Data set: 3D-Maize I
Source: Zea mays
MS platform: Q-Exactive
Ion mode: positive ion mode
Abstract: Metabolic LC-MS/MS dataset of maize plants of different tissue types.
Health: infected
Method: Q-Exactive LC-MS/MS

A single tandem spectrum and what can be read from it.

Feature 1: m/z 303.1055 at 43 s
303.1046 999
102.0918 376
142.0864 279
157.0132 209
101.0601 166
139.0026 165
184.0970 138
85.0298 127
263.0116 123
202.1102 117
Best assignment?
Ion formula probably C11H20NaO8+. This ion alone may not settle the call.
